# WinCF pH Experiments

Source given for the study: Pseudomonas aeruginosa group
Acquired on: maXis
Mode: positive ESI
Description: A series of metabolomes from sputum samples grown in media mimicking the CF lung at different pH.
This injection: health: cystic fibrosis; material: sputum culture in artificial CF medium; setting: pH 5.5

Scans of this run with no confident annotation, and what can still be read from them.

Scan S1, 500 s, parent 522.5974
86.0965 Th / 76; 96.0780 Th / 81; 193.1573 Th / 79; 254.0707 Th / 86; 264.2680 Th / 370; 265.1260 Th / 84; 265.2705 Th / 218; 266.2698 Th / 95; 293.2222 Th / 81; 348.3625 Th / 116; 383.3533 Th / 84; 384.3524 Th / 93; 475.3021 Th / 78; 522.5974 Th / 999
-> Ion formula probably C36H76N+.

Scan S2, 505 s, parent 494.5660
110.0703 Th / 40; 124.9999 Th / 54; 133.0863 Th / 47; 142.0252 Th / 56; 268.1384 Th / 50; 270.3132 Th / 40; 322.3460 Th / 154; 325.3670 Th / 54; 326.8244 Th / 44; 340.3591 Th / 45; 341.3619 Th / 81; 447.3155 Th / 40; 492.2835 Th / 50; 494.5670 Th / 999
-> Ion formula probably C34H72N+.

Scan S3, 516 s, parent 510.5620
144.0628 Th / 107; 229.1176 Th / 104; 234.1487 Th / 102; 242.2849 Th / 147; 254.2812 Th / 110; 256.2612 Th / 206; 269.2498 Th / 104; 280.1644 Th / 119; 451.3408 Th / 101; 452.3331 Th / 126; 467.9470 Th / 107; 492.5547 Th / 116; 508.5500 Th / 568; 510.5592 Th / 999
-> Ion formula probably C34H72NO+. This scan alone may not settle the call.

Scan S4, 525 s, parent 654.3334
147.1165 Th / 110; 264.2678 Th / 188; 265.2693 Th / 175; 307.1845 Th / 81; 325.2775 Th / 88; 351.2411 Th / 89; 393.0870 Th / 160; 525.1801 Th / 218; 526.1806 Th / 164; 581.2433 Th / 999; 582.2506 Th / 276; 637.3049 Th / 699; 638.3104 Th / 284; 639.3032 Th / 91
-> Ion formula probably C33H54NO8P2+. This spectrum alone may not be enough to confirm it.
Ranked candidates for C33H50O8P2 [M+NH4]+: CC(C)(C)c1ccc(OP2(=O)OCC3(CO2)COP(=O)(Oc2ccc(C(C)(C)C)cc2C(C)(C)C)OC3)c(C(C)(C)C)c1 0.25; not listed 0.75

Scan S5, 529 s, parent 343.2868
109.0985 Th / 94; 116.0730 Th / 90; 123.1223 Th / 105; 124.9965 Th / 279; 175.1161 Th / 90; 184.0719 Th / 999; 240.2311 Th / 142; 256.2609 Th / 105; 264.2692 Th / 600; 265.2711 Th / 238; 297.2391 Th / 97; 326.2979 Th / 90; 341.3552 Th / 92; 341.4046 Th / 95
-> Not annotated.

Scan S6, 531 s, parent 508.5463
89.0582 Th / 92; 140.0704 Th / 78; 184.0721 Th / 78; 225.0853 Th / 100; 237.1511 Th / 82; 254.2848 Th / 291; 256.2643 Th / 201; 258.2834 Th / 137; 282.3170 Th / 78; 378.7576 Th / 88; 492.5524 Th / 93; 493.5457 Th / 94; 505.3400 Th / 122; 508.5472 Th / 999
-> Ion formula probably C34H70NO+. This scan alone may not settle the call.

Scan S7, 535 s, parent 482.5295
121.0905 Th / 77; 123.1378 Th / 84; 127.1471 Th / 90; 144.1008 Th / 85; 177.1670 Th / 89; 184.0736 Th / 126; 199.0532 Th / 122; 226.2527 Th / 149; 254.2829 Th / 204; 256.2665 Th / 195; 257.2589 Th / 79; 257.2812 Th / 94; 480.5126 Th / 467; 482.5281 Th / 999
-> Ion formula C32H68NO+; adduct and structure open. This scan alone may not settle the call.

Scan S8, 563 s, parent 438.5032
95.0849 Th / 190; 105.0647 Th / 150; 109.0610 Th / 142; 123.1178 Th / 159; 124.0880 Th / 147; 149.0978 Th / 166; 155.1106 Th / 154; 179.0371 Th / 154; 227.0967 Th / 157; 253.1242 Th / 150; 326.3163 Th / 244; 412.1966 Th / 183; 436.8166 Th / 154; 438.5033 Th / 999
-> Ion formula probably C30H64N+. This scan alone may not settle the call. Much of the strong signal is not assigned to this ion.

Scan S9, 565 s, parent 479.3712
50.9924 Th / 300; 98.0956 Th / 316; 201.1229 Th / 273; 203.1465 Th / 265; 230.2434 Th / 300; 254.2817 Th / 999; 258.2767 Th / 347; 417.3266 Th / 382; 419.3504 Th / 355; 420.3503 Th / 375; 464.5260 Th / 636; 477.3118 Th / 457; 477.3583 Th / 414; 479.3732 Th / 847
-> Neutral losses: C2H4O2 to 419.3504. Fragments with one fitting formula: 98.0956 C6H12N+.

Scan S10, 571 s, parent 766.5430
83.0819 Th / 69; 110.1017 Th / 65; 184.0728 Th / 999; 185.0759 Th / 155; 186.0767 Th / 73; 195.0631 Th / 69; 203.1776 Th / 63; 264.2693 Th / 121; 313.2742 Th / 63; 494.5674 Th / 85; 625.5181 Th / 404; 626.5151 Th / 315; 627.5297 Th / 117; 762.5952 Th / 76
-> Ion formula probably C43H77NO8P+. Likely class: Glycerophospholipids. This scan alone may not settle the call.

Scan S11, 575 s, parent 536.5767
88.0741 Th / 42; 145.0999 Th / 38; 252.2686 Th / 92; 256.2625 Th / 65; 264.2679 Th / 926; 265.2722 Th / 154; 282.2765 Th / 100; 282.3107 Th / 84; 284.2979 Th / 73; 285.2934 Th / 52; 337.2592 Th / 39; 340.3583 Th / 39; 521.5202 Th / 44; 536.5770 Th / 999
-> Ion formula probably C36H74NO+. This scan alone may not settle the call.
Ranked candidates for C36H73NO [M+H]+: N-octadecyloctadecanamide, CCCCCCCCCCCCCCCCCCNC(=O)CCCCCCCCCCCCCCCCC 0.15; 16-methyl-N-(16-methylheptadecyl)heptadecanamide, CC(C)CCCCCCCCCCCCCCCNC(=O)CCCCCCCCCCCCCCC(C)C 0.04; not listed 0.81

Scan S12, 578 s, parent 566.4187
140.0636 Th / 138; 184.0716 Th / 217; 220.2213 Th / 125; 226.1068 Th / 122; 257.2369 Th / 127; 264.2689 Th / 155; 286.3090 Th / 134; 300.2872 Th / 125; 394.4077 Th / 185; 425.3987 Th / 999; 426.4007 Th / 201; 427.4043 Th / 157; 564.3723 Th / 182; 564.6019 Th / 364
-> Ion formula probably C29H61NO7P+.

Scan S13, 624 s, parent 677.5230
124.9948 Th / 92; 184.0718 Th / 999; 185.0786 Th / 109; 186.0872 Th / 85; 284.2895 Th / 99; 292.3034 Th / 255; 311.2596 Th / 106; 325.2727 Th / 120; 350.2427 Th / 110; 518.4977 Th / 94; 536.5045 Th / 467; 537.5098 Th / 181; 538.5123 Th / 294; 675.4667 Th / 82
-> Ion formula probably C36H74N2O7P+.

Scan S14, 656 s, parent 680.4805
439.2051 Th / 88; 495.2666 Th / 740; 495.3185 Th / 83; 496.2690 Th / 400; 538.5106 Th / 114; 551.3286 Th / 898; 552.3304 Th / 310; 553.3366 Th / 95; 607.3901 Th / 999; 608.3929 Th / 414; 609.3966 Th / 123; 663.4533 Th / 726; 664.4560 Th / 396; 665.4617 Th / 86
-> Likely Tris(2,4-di-tert-butylphenyl)phosphate, CC(C)(C)c1ccc(OP(=O)(Oc2ccc(C(C)(C)C)cc2C(C)(C)C)Oc2ccc(C(C)(C)C)cc2C(C)(C)C)c(C(C)(C)C)c1 (C42H63O4P, [M+NH4]+). Likely class: Organic phosphoric acids and derivatives.
Ranked candidates for C42H63O4P [M+NH4]+: Tris(2,4-di-tert-butylphenyl)phosphate, CC(C)(C)c1ccc(OP(=O)(Oc2ccc(C(C)(C)C)cc2C(C)(C)C)Oc2ccc(C(C)(C)C)cc2C(C)(C)C)c(C(C)(C)C)c1 0.78; not listed 0.22

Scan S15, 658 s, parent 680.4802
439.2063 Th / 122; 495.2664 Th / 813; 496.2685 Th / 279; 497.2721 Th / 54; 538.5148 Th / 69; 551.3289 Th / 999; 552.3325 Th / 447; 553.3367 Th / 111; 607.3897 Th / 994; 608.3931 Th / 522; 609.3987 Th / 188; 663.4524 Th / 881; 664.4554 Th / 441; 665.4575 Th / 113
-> Likely Tris(2,4-di-tert-butylphenyl)phosphate, CC(C)(C)c1ccc(OP(=O)(Oc2ccc(C(C)(C)C)cc2C(C)(C)C)Oc2ccc(C(C)(C)C)cc2C(C)(C)C)c(C(C)(C)C)c1 (C42H63O4P, [M+NH4]+). Likely class: Organic phosphoric acids and derivatives.
Ranked candidates for C42H63O4P [M+NH4]+: Tris(2,4-di-tert-butylphenyl)phosphate, CC(C)(C)c1ccc(OP(=O)(Oc2ccc(C(C)(C)C)cc2C(C)(C)C)Oc2ccc(C(C)(C)C)cc2C(C)(C)C)c(C(C)(C)C)c1 0.82; not listed 0.18
